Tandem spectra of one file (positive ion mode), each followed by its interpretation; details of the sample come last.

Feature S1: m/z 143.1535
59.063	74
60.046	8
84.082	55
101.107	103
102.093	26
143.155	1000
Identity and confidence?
Ion C8H19N2+, likely [M+H]+ of C8H18N2; structure open. RT = 5.1 min.
Assigned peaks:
- m/z 143.155 precursor
- m/z 101.107 C5H13N2+ loss of C3H6
- m/z 84.082 C5H10N+ loss of C3H9N
Chance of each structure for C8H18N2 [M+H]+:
- N,N'-di(propan-2-yl)ethene-1,2-diamine, CC(C)NC=CNC(C)C 0.06
- N,N'-di(propan-2-yl)ethanimidamide, CC(=NC(C)C)NC(C)C 0.06
- none of these 0.88

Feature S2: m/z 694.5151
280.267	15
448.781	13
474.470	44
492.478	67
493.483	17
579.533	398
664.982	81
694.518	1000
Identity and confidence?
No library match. Formula candidates: C40H73NO6P+, score 0.27. RT = 5.1 min

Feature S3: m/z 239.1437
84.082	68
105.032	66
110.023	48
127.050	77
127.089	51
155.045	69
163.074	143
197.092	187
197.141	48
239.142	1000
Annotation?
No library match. No confident formula. RT = 5.1 min

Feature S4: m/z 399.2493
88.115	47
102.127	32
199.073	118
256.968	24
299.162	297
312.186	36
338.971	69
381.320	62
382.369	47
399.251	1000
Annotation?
[M+H]+ of C18H39O7P; probably Tri(butoxyethyl)phosphate, CCCCOCCOP(=O)(OCCOCCCC)OCCOCCCC or a near isomer. RT = 5.1 min.
Assigned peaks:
- m/z 399.251 precursor
- m/z 312.186 C17H29O3P+•
- m/z 299.162 C12H28O6P+ loss of C6H12O
- m/z 199.073 C6H16O5P+
Chance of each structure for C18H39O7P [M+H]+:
- Tri(butoxyethyl)phosphate, CCCCOCCOP(=O)(OCCOCCCC)OCCOCCCC 0.45
- none of these 0.55

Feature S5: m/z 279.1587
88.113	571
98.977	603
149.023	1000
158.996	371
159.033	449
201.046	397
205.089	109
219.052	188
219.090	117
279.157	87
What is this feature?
Likely calcium adduct ion: CaC10H27N2O4+. RT = 5.2 min

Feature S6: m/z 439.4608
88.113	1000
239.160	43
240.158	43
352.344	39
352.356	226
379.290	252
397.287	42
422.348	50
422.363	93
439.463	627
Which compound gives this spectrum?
Ion C28H59N2O+, likely [M]+ of C28H59N2O; structure open. RT = 5.2 min.
Assigned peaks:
- m/z 439.463 precursor
- m/z 352.356 C23H46NO+ loss of C5H13N
- m/z 88.113 C5H14N+
Chance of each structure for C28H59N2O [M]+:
- CCCCCCCCCCCCCCCCCCCCCC(=O)NC[N+](C)(C)CCC (in silico) 0.14
- none of these 0.86

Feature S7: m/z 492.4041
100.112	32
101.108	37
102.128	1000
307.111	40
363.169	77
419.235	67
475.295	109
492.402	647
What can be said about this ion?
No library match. Formula candidates: C30H54NO4+, score 0.40. By mass alone: 102.128 C6H16N+. RT = 5.2 min

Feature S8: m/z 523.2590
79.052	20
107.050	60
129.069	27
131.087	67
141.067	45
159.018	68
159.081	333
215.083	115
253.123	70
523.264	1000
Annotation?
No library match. Formula candidates: C33H35N2O4+, score 0.12. By mass alone: 131.087 C10H11+, 107.050 C7H7O+. RT = 5.3 min

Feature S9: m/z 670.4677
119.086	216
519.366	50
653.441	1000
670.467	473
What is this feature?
Ion C40H64NO7+, likely [M+NH4]+ of C40H60O7; structure open. RT = 5.3 min.
Assigned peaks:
- m/z 670.467 precursor
- m/z 653.441 C40H61O7+ loss of NH3
- m/z 519.366 C31H51O6+ loss of C9H13NO
- m/z 119.086 C9H11+
Chance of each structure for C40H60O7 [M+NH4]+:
- CCCCCCCCCCCCCCCCCC(=O)OCC(O)C1OC(c2ccc(C)cc2)OC2COC(c3ccc(C)cc3)OC21 0.30
- CCCCCCCCCCCCCCCCCC(=O)OCC(O)C1OC(c2ccc(C)c(C)c2)OC2COC(c3ccccc3)OC21 (in silico) 0.03
- CCCCCCCCCCCCCCCC(=O)OCC(O)C1OC(c2ccc(CC)cc2)OC2COC(c3ccc(CC)cc3)OC21 (in silico) 0.03
- none of these 0.64

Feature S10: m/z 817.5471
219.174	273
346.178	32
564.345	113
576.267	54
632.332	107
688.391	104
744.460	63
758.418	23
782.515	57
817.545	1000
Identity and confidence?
Ion C48H73N4O7+, likely [M+NH4]+ of C48H69N3O7; structure open. Likely class: Benzene and substituted derivatives. RT = 5.3 min.
Assigned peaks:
- m/z 817.545 precursor
- m/z 782.515 C48H68N3O6+ loss of H2O + NH3
- m/z 744.460 C44H62N3O7+ loss of C4H11N
- m/z 632.332 C36H46N3O7+ loss of C12H27N
- m/z 564.345 C33H46N3O5+
- m/z 346.178 C18H24N3O4+
- m/z 219.174 C15H23O+
Chance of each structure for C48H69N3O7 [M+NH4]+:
- CC(C)(C)c1cc(Cn2c(=O)n(Cc3cc(C(C)(C)C)c(O)c(C(C)(C)C)c3)c(=O)n(C(O)c3cc(C(C)(C)C)c(O)c(C(C)(C)C)c3)c2=O)cc(C(C)(C)C)c1O (in silico) 0.12
- CC(C)(C)c1cc(Cn2c(=O)n(Cc3cc(C(C)(C)C)c(O)c(C(C)(C)C)c3)c(=O)n(Cc3cc(C(C)(C)C)c(O)c(C(C)(C)CO)c3)c2=O)cc(C(C)(C)C)c1O (in silico) 0.04
- none of these 0.84

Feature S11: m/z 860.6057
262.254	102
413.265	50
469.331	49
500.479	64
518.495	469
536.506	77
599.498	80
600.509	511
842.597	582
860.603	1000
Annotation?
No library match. No confident formula. Losses from the precursor: H2O to 842.597, C12H20O10 to 536.506. RT = 5.3 min

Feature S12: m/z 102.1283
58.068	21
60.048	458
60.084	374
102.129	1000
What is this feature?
Ion formula probably C6H16N+. RT = 5.4 min

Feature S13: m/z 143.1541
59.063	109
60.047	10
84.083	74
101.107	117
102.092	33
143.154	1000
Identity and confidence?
Ion C8H19N2+, likely [M+H]+ of C8H18N2; structure open. RT = 5.4 min

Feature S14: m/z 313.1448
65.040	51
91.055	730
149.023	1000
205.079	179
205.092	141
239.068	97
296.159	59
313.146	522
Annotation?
[M+H]+ of C19H20O4; probably Benzyl butyl phthalate, CCCCOC(=O)c1ccccc1C(=O)OCc1ccccc1 or a near isomer. A better scan would help confirm this. RT = 5.4 min.
Assigned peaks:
- m/z 313.146 precursor
- m/z 149.023 C8H5O3+ loss of C11H16O
- m/z 91.055 C7H7+
Chance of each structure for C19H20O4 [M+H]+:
- Benzyl butyl phthalate, CCCCOC(=O)c1ccccc1C(=O)OCc1ccccc1 0.75
- none of these 0.25

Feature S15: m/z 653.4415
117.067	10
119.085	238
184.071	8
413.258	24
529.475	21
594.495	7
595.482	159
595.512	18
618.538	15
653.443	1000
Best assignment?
Ion formula probably C40H61O7+. This ion alone may not settle the call. RT = 5.4 min.
Assigned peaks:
- m/z 653.443 precursor
- m/z 119.085 C9H11+

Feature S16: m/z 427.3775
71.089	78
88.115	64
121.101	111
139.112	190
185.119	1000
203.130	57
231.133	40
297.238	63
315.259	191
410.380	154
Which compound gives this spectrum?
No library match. Formula candidates: C26H51O4+, score 0.64. Top candidate: [M+H]+ of C26H50O4. Under C26H51O4+: main product ions: 203.130 C10H19O4+, 185.119 C10H17O3+, 139.112 C9H15O+, 121.101 C9H13+. RT = 5.5 min

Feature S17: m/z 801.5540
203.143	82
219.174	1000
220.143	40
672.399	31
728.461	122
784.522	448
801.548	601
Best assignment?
[M+NH4]+ of C48H69N3O6; best candidate, uncertain: Irganox 3114, CC(C)(C)c1cc(Cn2c(=O)n(Cc3cc(C(C)(C)C)c(O)c(C(C)(C)C)c3)c(=O)n(Cc3cc(C(C)(C)C)c(O)c(C(C)(C)C)c3)c2=O)cc(C(C)(C)C)c1O. Likely class: Benzene and substituted derivatives. RT = 5.6 min.
Assigned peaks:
- m/z 801.548 precursor
- m/z 784.522 C48H70N3O6+ loss of NH3
- m/z 728.461 C44H62N3O6+ loss of C4H11N
- m/z 220.143 C12H18N3O+
- m/z 203.143 C14H19O+
Chance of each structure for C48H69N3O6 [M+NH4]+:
- Irganox 3114, CC(C)(C)c1cc(Cn2c(=O)n(Cc3cc(C(C)(C)C)c(O)c(C(C)(C)C)c3)c(=O)n(Cc3cc(C(C)(C)C)c(O)c(C(C)(C)C)c3)c2=O)cc(C(C)(C)C)c1O 0.66
- none of these 0.34

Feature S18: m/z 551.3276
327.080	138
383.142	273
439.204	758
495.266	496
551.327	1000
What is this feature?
[M+H]+ of C34H47O4P; best candidate, uncertain: bis(2,4-ditert-butylphenyl) phenyl phosphate, CC(C)(C)c1ccc(OP(=O)(Oc2ccccc2)Oc2ccc(C(C)(C)C)cc2C(C)(C)C)c(C(C)(C)C)c1. RT = 5.6 min.
Assigned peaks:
- m/z 551.327 precursor
- m/z 495.266 C30H40O4P+ loss of C4H8
- m/z 439.204 C26H32O4P+ loss of C8H16
- m/z 383.142 C22H24O4P+ loss of C12H24
- m/z 327.080 C18H16O4P+
Chance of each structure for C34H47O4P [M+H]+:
- bis(2,4-ditert-butylphenyl) phenyl phosphate, CC(C)(C)c1ccc(OP(=O)(Oc2ccccc2)Oc2ccc(C(C)(C)C)cc2C(C)(C)C)c(C(C)(C)C)c1 0.55
- none of these 0.45

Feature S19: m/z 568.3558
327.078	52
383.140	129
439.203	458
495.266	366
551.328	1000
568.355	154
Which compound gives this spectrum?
Ion C34H51NO4P+, likely [M+NH4]+ of C34H47O4P; structure open. RT = 5.6 min.
Assigned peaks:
- m/z 568.355 precursor
- m/z 551.328 C34H48O4P+ loss of NH3
- m/z 495.266 C30H40O4P+ loss of C4H11N
- m/z 439.203 C26H32O4P+ loss of C8H19N
- m/z 383.140 C22H24O4P+ loss of C12H27N
- m/z 327.078 C18H16O4P+
Chance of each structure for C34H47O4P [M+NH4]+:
- bis(2,4-ditert-butylphenyl) phenyl phosphate, CC(C)(C)c1ccc(OP(=O)(Oc2ccccc2)Oc2ccc(C(C)(C)C)cc2C(C)(C)C)c(C(C)(C)C)c1 0.22
- CC(C)(C)c1ccc(OP(=O)(Oc2ccc(C(C)(C)C)cc2)Oc2ccc(C(C)(C)C)cc2C(C)(C)C)cc1 (in silico) 0.12
- none of these 0.66

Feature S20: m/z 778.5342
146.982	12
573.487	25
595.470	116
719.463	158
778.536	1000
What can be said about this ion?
Ion formula probably C42H78NNaO8P+. RT = 5.7 min.
Assigned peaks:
- m/z 778.536 precursor
- m/z 719.463 C39H69NaO8P+ loss of C3H9N
- m/z 146.982 C2H5NaO4P+

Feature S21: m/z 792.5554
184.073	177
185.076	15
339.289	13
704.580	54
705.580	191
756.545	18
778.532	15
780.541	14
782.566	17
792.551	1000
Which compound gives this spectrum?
Composition C45H79NO8P+; not identified further. RT = 5.8 min

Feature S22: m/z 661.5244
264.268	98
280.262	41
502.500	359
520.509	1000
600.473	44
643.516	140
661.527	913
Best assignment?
Probably PE-Cer 34:1;O2, C36H73N2O6P, as [M+H]+. RT = 5.9 min.
Assigned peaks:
- m/z 661.527 precursor
- m/z 643.516 C36H72N2O5P+ loss of H2O
- m/z 600.473 C34H67NO5P+ loss of C2H7NO
- m/z 520.509 C34H66NO2+ loss of C2H8NO4P
- m/z 502.500 C34H64NO+ loss of C2H10NO5P
- m/z 280.262 C18H34NO+
- m/z 264.268 C18H34N+

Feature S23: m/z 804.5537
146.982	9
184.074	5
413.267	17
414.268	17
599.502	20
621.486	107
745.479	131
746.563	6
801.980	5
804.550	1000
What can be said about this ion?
Ion C44H80NNaO8P+, likely [M+Na]+ of C44H80NO8P; structure open. Likely class: Glycerophospholipids. RT = 5.9 min.
Assigned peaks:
- m/z 804.550 precursor
- m/z 745.479 C41H71NaO8P+ loss of C3H9N
- m/z 146.982 C2H5NaO4P+

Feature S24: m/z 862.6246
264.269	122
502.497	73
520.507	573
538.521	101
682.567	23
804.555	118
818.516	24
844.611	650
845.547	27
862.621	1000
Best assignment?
Tentatively the lipid Hex2Cer 34:1;O2 (C46H87NO13, [M+H]+). RT = 5.9 min.
Assigned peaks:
- m/z 862.621 precursor
- m/z 844.611 C46H86NO12+ loss of H2O
- m/z 804.555 C43H80O13+•
- m/z 538.521 C34H68NO3+
- m/z 520.507 C34H66NO2+
- m/z 502.497 C34H64NO+
- m/z 264.269 C18H34N+

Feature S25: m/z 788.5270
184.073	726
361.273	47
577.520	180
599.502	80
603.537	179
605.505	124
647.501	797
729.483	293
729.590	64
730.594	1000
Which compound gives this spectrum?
Ion formula probably C45H75NO8P+. RT = 5.9 min

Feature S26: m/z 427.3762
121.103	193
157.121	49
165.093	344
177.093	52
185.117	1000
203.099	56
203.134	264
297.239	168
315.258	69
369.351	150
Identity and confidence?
Ion C26H51O4+, likely [M+H]+ of C26H50O4; structure open. RT = 5.9 min

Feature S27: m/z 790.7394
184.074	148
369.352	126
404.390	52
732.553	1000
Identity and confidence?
Ion formula probably C54H96NO2+. Much of the strong signal is not assigned to this ion. RT = 6.0 min

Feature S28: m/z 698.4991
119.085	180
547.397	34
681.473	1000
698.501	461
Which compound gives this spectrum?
Ion formula probably C42H68NO7+. RT = 6.1 min.
Assigned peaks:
- m/z 698.501 precursor
- m/z 681.473 C42H65O7+ loss of NH3
- m/z 119.085 C9H11+
Chance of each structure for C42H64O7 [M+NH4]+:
- CCCCCCCCCCCCCCCCCC(=O)OCC(O)C1OC(c2ccc(C)c(C)c2)OC2COC(c3ccc(C)c(C)c3)OC21 0.14
- none of these 0.86

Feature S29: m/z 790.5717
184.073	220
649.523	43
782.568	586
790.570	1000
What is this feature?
Ion formula probably C46H81NO7P+. RT = 6.1 min

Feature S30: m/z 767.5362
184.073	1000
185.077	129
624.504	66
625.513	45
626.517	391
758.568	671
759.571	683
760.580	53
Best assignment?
Ion formula probably C43H77NO8P+. The selected precursor is its M+1 isotope peak. RT = 6.2 min

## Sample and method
Species: Homo sapiens
Sample: method: reversed-phase LC-MS, positive mode, QTOF; clinical group: scleroderma, low risk of PAH; material: plasma; treatment: rest
Dataset: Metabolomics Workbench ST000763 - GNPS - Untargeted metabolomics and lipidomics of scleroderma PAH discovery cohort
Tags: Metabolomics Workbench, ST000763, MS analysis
